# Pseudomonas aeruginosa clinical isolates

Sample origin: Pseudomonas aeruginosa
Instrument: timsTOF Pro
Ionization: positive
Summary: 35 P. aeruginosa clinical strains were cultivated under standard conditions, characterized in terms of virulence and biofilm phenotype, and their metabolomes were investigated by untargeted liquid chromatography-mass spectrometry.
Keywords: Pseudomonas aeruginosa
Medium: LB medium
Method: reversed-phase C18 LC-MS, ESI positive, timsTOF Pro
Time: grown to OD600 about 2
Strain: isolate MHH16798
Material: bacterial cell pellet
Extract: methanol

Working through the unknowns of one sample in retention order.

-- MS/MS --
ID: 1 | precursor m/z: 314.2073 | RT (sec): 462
56.0494:40.9 (C3H6N+), 69.0695:24.7 (C5H9+), 70.0645:29.3 (C4H8N+), 72.0805:18.5 (C4H10N+), 86.0960:48.4 (C5H12N+), 98.0964:20.1 (C6H12N+), 112.1121:69.2 (C7H14N+), 118.0866:7.8 (C5H12NO2+),
141.1381:17.5 (C8H17N2+), 155.1178:49.1 (C8H15N2O+), 169.1333:35.6 (C9H17N2O+), 197.1289:14.4 (C10H17N2O2+), 201.1234:100.0 (C9H17N2O3+), 202.1264:8.7
ID: Likely formula C15H27N3O4 ([M+H]+, ion C15H28N3O4+). Likely class: Carboxylic acids and derivatives.

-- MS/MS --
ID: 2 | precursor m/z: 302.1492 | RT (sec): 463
70.0645:88.6 (C4H8N+), 86.0963:23.1 (C5H12N+), 114.0550:13.9 (C5H8NO2+), 115.0552:20.8 (C9H7+), 116.0720:20.6, 117.0583:19.9 (C8H7N+•), 130.0648:38.6 (C9H8N+), 132.0805:49.1 (C9H10N+),
142.0655:12.3 (C10H8N+), 143.1180:22.3 (C7H15N2O+), 144.0805:14.1 (C10H10N+), 159.0916:100.0 (C10H11N2+), 160.0955:14.5, 170.0600:21.1 (C11H8NO+)
ID: Likely trp-pro, NC(Cc1c[nH]c2ccccc12)C(=O)N1CCCC1C(=O)O or a close isomer (C16H19N3O3, [M+H]+). Likely class: Carboxylic acids and derivatives.
Candidates for C16H19N3O3 [M+H]+, with the chance of each: trp-pro, NC(Cc1c[nH]c2ccccc12)C(=O)N1CCCC1C(=O)O: 0.48; something else: 0.52

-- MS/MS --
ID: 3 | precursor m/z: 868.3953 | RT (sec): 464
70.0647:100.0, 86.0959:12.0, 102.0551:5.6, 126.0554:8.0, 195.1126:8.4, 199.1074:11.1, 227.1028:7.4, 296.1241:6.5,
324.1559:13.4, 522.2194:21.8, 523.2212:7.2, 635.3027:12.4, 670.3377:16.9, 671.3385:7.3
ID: By mass alone: 126.0554 C6H8NO2+, 102.0551 C4H8NO2+, 86.0959 C5H12N+, 70.0647 C4H8N+. Often a marker: 70.0647 (proline immonium); isomers are possible. No formula scored well. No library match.

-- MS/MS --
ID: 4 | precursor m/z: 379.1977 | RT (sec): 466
70.0648:100.0 (C4H8N+), 72.0800:16.1 (C4H10N+), 84.0439:7.2 (C4H6NO+), 84.0811:10.6 (C5H10N+), 86.0958:10.3 (C5H12N+), 91.0539:10.4 (C7H7+), 110.0717:7.7 (C5H8N3+), 116.0730:5.6,
120.0812:16.4 (C8H10N+), 129.1024:4.8 (C6H13N2O+), 155.0815:7.2 (C7H11N2O2+), 171.0764:7.5 (C7H11N2O3+), 187.1077:6.1 (C8H15N2O3+), 217.1337:6.5 (C13H17N2O+)
ID: Tentative composition C18H27N4O5+. A better scan would help confirm this.

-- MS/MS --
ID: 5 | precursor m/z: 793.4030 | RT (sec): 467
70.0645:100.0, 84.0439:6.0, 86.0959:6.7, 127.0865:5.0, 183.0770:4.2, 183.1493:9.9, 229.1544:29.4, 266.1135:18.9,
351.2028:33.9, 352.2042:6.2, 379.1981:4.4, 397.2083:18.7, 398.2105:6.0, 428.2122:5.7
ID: By mass alone: 86.0959 C5H12N+, 84.0439 C4H6NO+. No formula scored well. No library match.

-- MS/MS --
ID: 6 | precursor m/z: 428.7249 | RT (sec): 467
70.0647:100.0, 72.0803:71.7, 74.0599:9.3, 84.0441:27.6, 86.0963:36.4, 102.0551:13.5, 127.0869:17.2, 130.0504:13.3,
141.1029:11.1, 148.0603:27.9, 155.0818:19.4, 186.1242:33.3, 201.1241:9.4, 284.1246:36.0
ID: By mass alone: 155.0818 C7H11N2O2+, 141.1029 C7H13N2O+, 130.0504 C5H8NO3+, 127.0869 C6H11N2O+, 102.0551 C4H8NO2+, 86.0963 C5H12N+, 84.0441 C4H6NO+, 74.0599 C3H8NO+, 72.0803 C4H10N+, 70.0647 C4H8N+. Often a marker: 86.0963 (leucine or isoleucine immonium), 84.0441 (glutamate or glutamine fragment), 70.0647 (proline immonium); isomers are possible. No formula scored well. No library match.

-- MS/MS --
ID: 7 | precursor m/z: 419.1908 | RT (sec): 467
70.0647:100.0 (C4H8N+), 72.0806:42.7 (C4H10N+), 83.0603:7.3 (C4H7N2+), 84.0444:14.7 (C4H6NO+), 84.0797:7.1, 86.0960:44.2 (C5H12N+), 116.0707:10.4 (C5H10NO2+), 129.1022:8.6 (C6H13N2O+),
156.0769:10.9 (C6H10N3O2+), 171.1129:7.3 (C8H15N2O2+), 261.1270:8.3, 306.1057:45.8 (C12H17N3NaO5+), 307.1096:8.4, 419.1910:84.3 (C18H28N4NaO6+ precursor)
ID: Likely formula C18H28N4O6 ([M+Na]+, ion C18H28N4NaO6+). A better scan would help confirm this.

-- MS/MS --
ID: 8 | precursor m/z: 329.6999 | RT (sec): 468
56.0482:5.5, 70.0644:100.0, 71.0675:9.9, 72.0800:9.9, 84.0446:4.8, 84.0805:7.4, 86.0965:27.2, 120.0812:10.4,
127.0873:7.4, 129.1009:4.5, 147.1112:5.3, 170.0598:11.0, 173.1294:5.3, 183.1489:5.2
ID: By mass alone: 120.0812 C8H10N+, 86.0965 C5H12N+, 84.0805 C5H10N+. Often a marker: 86.0965 (leucine or isoleucine immonium); isomers are possible. No formula scored well. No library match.

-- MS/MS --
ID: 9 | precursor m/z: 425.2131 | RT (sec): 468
70.0647:100.0 (C4H8N+), 74.0597:15.1 (C3H8NO+), 84.0443:16.5 (C4H6NO+), 84.0803:16.4 (C5H10N+), 86.0961:14.2 (C5H12N+), 102.0552:15.2 (C4H8NO2+), 104.0527:8.8, 120.0810:18.4 (C8H10N+),
129.1026:11.4 (C6H13N2O+), 167.0824:9.0 (C8H11N2O2+), 185.0926:10.7 (C8H13N2O3+), 203.1020:12.1 (C8H15N2O4+), 226.1535:8.7, 244.1653:16.0 (C11H22N3O3+)
ID: Tentative composition C18H29N6O6+. This spectrum alone may not be enough to confirm it.
Candidates for C18H28N6O6 [M+H]+, with the chance of each: Ser-Arg-Tyr, NC(N)=NCCCC(NC(=O)C(N)CO)C(=O)NC(Cc1ccc(O)cc1)C(=O)O: 0.22; something else: 0.78

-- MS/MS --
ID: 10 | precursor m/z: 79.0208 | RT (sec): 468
46.9953:11.4 (CH3S+), 47.9648:2.9, 48.9736:21.4 (HOS+), 61.0109:7.0 (C2H5S+), 62.9892:9.2 (CH3OS+), 63.9566:3.4, 63.9975:100.0, 79.0207:37.6 (C2H7OS+ precursor)
ID: [M+H]+ of C2H6OS, probably Dimethyl sulfoxide, C[S+](C)[O-].
Candidates for C2H6OS [M+H]+, with the chance of each: Dimethyl sulfoxide, C[S+](C)[O-]: 0.77; something else: 0.23

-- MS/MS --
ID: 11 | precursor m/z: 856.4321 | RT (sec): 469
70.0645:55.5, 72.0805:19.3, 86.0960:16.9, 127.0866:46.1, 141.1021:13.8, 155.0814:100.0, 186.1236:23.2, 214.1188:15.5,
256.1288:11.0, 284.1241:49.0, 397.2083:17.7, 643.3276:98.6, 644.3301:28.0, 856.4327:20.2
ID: By mass alone: 155.0814 C7H11N2O2+, 141.1021 C7H13N2O+, 127.0866 C6H11N2O+, 86.0960 C5H12N+, 72.0805 C4H10N+, 70.0645 C4H8N+. Often a marker: 86.0960 (leucine or isoleucine immonium), 70.0645 (proline immonium); isomers are possible. No formula scored well. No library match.

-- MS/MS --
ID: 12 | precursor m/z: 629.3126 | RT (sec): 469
70.0647:100.0 (C4H8N+), 72.0800:16.5 (C4H10N+), 84.0440:10.8 (C4H6NO+), 86.0961:14.9 (C5H12N+), 120.0810:6.2 (C8H10N+), 127.0865:13.8 (C6H11N2O+), 136.0755:14.0 (C8H10NO+), 155.0812:12.3 (C7H11N2O2+),
243.1348:7.5, 245.1135:13.1 (C10H17N2O5+), 246.1156:9.6, 284.1241:22.3 (C12H18N3O5+), 415.2178:59.0, 416.2223:9.7
ID: Likely formula C27H44N6O11 ([M+H]+, ion C27H45N6O11+).

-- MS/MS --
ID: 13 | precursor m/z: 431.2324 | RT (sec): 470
70.0648:100.0 (C4H8N+), 71.0681:4.4, 72.0800:4.4 (C4H10N+), 84.0438:4.3 (C4H6NO+), 84.0802:3.2, 86.0963:32.6 (C5H12N+), 129.1032:2.4, 157.1334:20.2 (C8H17N2O+),
167.0811:4.5 (C8H11N2O2+), 185.1283:5.4 (C9H17N2O2+), 247.1114:82.9 (C10H19N2O3S+), 248.1143:11.7, 249.1070:3.1
ID: [M+H]+ of C19H34N4O5S; a weak lead is CSCCC(NC(=O)C1CCCN1C(=O)C(CC(C)C)NC(=O)C(C)N)C(=O)O or something close to it. Likely class: Polypeptides.
Candidates for C19H34N4O5S [M+H]+, with the chance of each: CCC(C)C(NC(=O)C(C)N)C(=O)N1CCCC1C(=O)NC(CCSC)C(=O)O: 0.26; CSCCC(NC(=O)C1CCCN1C(=O)C(CC(C)C)NC(=O)C(C)N)C(=O)O: 0.16; something else: 0.58

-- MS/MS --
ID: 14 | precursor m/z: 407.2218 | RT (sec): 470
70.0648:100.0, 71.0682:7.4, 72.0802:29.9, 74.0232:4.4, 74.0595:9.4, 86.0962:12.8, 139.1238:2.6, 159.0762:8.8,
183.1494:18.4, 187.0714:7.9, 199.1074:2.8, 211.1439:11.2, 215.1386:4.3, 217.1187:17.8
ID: By mass alone: 159.0762 C6H11N2O3+, 86.0962 C5H12N+, 74.0595 C3H8NO+, 70.0648 C4H8N+. Often a marker: 70.0648 (proline immonium); isomers are possible. No formula scored well. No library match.

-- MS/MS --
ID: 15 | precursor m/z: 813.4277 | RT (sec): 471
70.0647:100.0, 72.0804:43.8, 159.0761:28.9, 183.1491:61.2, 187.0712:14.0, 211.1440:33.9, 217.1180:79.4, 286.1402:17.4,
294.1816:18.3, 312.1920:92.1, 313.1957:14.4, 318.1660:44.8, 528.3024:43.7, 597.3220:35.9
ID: By mass alone: 159.0761 C6H11N2O3+, 72.0804 C4H10N+, 70.0647 C4H8N+. Often a marker: 70.0647 (proline immonium); isomers are possible. No formula scored well. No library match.

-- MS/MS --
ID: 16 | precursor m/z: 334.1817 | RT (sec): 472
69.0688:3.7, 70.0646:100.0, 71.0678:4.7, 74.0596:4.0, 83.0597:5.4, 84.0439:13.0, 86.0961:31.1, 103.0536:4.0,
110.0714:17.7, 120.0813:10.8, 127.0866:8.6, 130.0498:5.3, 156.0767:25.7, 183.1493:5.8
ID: By mass alone: 130.0498 C5H8NO3+, 127.0866 C6H11N2O+, 120.0813 C8H10N+, 110.0714 C5H8N3+, 86.0961 C5H12N+, 84.0439 C4H6NO+, 70.0646 C4H8N+. Often a marker: 110.0714 (histidine immonium), 86.0961 (leucine or isoleucine immonium), 70.0646 (proline immonium); isomers are possible. No formula scored well. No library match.

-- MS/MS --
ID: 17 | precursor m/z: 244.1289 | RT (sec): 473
56.0493:17.6 (C3H6N+), 70.0647:100.0 (C4H8N+), 72.0796:16.6, 84.0437:48.0 (C4H6NO+), 84.0818:10.6, 85.0480:13.6, 86.0833:10.4, 86.0965:75.5 (C5H12N+),
95.0593:10.6, 132.1008:18.0, 147.0765:13.6 (C5H11N2O3+), 197.1273:14.6, 217.1361:10.4, 223.1143:11.3
ID: Tentative composition C10H18N3O4+. Likely class: Carboxylic acids and derivatives.
Candidates for C10H17N3O4 [M+H]+, with the chance of each: Pro-Gln, NC(=O)CCC(NC(=O)C1CCCN1)C(=O)O: 0.09; Prolyl-Gamma-glutamate, NC(CCC(=O)NC(=O)C1CCCN1)C(=O)O: 0.03; something else: 0.88

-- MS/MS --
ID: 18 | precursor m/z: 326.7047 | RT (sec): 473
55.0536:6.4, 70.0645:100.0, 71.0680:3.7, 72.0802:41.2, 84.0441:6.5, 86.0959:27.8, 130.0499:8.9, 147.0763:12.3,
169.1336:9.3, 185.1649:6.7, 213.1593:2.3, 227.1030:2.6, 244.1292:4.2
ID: By mass alone: 86.0959 C5H12N+, 84.0441 C4H6NO+, 72.0802 C4H10N+, 70.0645 C4H8N+. Often a marker: 86.0959 (leucine or isoleucine immonium), 70.0645 (proline immonium); isomers are possible. No formula scored well. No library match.

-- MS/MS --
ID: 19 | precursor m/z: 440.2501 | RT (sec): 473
70.0648:100.0 (C4H8N+), 72.0803:5.0 (C4H10N+), 84.0435:6.7 (C4H6NO+), 84.0797:4.4, 86.0961:10.3 (C5H12N+), 130.0494:4.7 (C5H8NO3+), 136.0750:9.1 (C8H10NO+), 147.0782:7.6,
169.1332:10.3 (C9H17N2O+), 197.1294:6.8 (C10H17N2O2+), 199.1057:3.9, 217.1187:30.2 (C9H17N2O4+), 244.1298:45.5 (C10H18N3O4+), 245.1317:6.1
ID: Likely formula C20H33N5O6 ([M+H]+, ion C20H34N5O6+). Likely class: Polypeptides.
Candidates for C20H33N5O6 [M+H]+, with the chance of each: CC(C)C(NC(=O)C1CCCN1)C(=O)N1CCCC1C(=O)NC(CCC(N)=O)C(=O)O (in silico): 0.16; CC(C)C(N)C(=O)N1CCCC1C(=O)N1CCCC1C(=O)NC(CCC(N)=O)C(=O)O (in silico): 0.03; something else: 0.81

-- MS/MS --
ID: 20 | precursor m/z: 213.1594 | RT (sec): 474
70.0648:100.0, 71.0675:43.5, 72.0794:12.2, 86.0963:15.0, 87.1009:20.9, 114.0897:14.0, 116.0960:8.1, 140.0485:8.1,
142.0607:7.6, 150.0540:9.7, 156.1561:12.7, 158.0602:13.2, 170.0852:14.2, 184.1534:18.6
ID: Composition C11H21N2O2+; not identified further.

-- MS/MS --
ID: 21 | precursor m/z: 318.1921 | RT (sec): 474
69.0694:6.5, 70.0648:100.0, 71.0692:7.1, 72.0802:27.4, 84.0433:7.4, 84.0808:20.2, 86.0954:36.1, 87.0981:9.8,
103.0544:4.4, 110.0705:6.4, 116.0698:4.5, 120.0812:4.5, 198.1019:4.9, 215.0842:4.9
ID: By mass alone: 84.0808 C5H10N+, 70.0648 C4H8N+, 69.0694 C5H9+. Often a marker: 84.0808 (lysine or pipecolate immonium), 70.0648 (proline immonium); isomers are possible. No formula scored well. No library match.

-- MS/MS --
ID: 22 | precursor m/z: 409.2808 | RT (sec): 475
56.0492:10.0 (C3H6N+), 70.0646:100.0 (C4H8N+), 71.0688:9.1, 72.0807:37.9 (C4H10N+), 84.0797:16.8, 86.0965:45.9 (C5H12N+), 110.0708:7.2 (C5H8N3+), 167.0825:9.4 (C8H11N2O2+),
169.1341:24.7 (C9H17N2O+), 185.1640:20.8 (C10H21N2O+), 197.1296:10.0, 213.1599:18.4 (C11H21N2O2+), 215.1398:9.9 (C10H19N2O3+), 233.0937:8.8
ID: Tentative composition C21H37N4O4+. This ion alone may not settle the call.

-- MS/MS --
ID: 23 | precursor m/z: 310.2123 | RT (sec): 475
56.0490:8.6 (C3H6N+), 61.0105:8.8, 70.0646:100.0 (C4H8N+), 72.0798:6.1, 84.0438:15.0 (C4H6NO+), 86.0960:9.8 (C5H12N+), 103.0538:4.3 (C8H7+), 104.0534:6.0,
120.0802:13.5 (C8H10N+), 130.0487:5.3, 212.1388:4.1 (C10H18N3O2+), 245.1304:4.6, 251.1199:14.4, 279.1139:6.2
ID: Tentative composition C16H28N3O3+.

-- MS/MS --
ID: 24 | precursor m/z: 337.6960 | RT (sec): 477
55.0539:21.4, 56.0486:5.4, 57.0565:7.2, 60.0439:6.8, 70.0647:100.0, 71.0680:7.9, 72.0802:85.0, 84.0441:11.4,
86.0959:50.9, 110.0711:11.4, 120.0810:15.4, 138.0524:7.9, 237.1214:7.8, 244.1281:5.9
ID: By mass alone: 120.0810 C8H10N+, 110.0711 C5H8N3+, 86.0959 C5H12N+, 84.0441 C4H6NO+, 72.0802 C4H10N+, 70.0647 C4H8N+, 60.0439 C2H6NO+, 55.0539 C4H7+. Often a marker: 120.0810 (phenylalanine immonium), 86.0959 (leucine or isoleucine immonium), 70.0647 (proline immonium); isomers are possible. No formula scored well. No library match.

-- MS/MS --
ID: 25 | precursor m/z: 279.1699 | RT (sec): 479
77.0381:3.9, 86.0961:22.3 (C5H12N+), 91.0544:3.5, 93.0703:3.9, 103.0541:16.3 (C8H7+), 120.0807:100.0 (C8H10N+), 121.0842:8.2, 132.1017:3.2
ID: [M+H]+ of C15H22N2O3; a weak lead is H-Phe-Leu-OH, CC(C)CC(NC(=O)C(N)Cc1ccccc1)C(=O)O or something close to it. Likely class: Carboxylic acids and derivatives.

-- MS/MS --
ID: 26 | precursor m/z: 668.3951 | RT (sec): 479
70.0646:100.0 (C4H8N+), 86.0959:39.1 (C5H12N+), 98.0608:14.9 (C5H8NO+), 126.0555:7.4 (C6H8NO2+), 130.0499:11.8 (C5H8NO3+), 147.0764:10.8 (C5H11N2O3+), 183.1497:26.3 (C10H19N2O+), 211.1442:24.7 (C11H19N2O2+),
229.1546:8.1 (C11H21N2O3+), 308.1964:6.3 (C16H26N3O3+), 458.2602:9.1 (C20H36N5O7+), 555.3127:45.8 (C25H43N6O8+), 556.3158:11.5, 668.3950:29.8 (C31H54N7O9+ precursor)
ID: [M+H]+ of C31H53N7O9; a weak lead is CCC(C)C(N)C(=O)N1CCCC1C(=O)N1CCCC1C(=O)NC(CC(C)C)C(=O)NC(C(=O)NC(CCC(N)=O)C(=O)O)C(C)O or something close to it. Likely class: Polypeptides.
Candidates for C31H53N7O9 [M+H]+, with the chance of each: CCC(C)C(N)C(=O)N1CCCC1C(=O)N1CCCC1C(=O)NC(CC(C)C)C(=O)NC(C(=O)NC(CCC(N)=O)C(=O)O)C(C)O: 0.20; something else: 0.80

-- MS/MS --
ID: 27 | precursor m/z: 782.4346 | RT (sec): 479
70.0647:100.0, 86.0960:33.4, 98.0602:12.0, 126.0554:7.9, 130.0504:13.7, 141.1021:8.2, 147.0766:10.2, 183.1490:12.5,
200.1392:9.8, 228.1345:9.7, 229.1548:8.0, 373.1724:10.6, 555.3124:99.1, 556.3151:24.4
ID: By mass alone: 147.0766 C5H11N2O3+, 141.1021 C7H13N2O+, 130.0504 C5H8NO3+, 126.0554 C6H8NO2+, 98.0602 C5H8NO+, 86.0960 C5H12N+, 70.0647 C4H8N+. Often a marker: 86.0960 (leucine or isoleucine immonium), 70.0647 (proline immonium); isomers are possible. No formula scored well. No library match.

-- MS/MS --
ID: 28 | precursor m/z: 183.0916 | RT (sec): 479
89.0392:3.1 (C7H5+), 113.0387:0.9, 114.0465:2.5, 115.0544:38.8 (C9H7+), 116.0574:3.2, 128.0632:1.5, 140.0493:4.6 (C10H6N+), 141.0575:4.0 (C10H7N+•),
142.0657:1.7 (C10H8N+), 154.0658:3.3 (C11H8N+), 155.0723:1.3, 168.0691:2.8, 181.0764:2.3, 183.0915:100.0 (C12H11N2+ precursor)
ID: [M+H]+ of C12H10N2, probably Harman, Cc1nccc2c1[nH]c1ccccc12. Likely class: Harmala alkaloids.
Candidates for C12H10N2 [M+H]+, with the chance of each: Harman, Cc1nccc2c1[nH]c1ccccc12: 0.81; something else: 0.19

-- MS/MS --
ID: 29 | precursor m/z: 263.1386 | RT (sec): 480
60.0432:11.7, 70.0648:100.0 (C4H8N+), 86.0965:7.9 (C5H12N+), 115.0513:7.2, 115.0883:7.5, 120.0808:12.9 (C8H10N+), 153.1031:7.9 (C8H13N2O+), 162.0553:8.9 (C9H8NO2+),
164.0621:11.2 (C13H8+•), 174.0914:8.2 (C11H12NO+), 207.7865:9.3, 217.1008:9.3, 241.0893:8.6, 257.0955:8.9
ID: Likely formula C14H18N2O3 ([M+H]+, ion C14H19N2O3+). Likely class: Carboxylic acids and derivatives.
Candidates for C14H18N2O3 [M+H]+, with the chance of each: Prolylyphenylalanine, O=C(O)C(Cc1ccccc1)NC(=O)C1CCCN1: 0.36; something else: 0.64
